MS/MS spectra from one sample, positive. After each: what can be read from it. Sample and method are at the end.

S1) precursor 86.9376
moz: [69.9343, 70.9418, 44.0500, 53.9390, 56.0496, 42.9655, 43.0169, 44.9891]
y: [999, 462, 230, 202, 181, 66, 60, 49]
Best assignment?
Unknown.

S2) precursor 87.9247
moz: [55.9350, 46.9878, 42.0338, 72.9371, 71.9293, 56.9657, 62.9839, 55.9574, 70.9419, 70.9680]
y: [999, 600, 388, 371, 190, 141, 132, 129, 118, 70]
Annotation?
Reads as inorganic or metal-containing ion.

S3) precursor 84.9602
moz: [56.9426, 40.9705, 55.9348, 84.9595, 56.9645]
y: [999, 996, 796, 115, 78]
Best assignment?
Reads as inorganic or metal-containing ion.

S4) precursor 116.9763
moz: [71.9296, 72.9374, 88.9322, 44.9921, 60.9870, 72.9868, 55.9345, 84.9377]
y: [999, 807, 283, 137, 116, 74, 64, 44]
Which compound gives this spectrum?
Reads as inorganic or metal-containing ion.

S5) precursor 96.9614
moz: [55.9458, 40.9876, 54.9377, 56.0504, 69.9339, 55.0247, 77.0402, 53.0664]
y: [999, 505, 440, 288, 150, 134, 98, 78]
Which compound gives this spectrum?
Reads as inorganic or metal-containing ion.

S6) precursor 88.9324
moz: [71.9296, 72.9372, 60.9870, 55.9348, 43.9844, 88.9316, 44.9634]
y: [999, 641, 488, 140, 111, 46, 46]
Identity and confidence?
Reads as inorganic or metal-containing ion.

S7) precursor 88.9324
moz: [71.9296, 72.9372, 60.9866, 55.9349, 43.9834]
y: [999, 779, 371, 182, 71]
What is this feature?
Reads as inorganic or metal-containing ion.

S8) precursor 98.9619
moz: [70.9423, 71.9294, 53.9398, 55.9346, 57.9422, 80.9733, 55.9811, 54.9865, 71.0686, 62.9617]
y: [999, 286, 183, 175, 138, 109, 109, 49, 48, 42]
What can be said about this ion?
Reads as inorganic or metal-containing ion.

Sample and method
Organism: Homo sapiens
Instrument: 6545 Q-TOF LC/MS
Study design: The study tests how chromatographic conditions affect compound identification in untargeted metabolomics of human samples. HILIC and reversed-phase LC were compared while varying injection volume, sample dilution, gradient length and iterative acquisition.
Dose: 50 uL injection
Dataset: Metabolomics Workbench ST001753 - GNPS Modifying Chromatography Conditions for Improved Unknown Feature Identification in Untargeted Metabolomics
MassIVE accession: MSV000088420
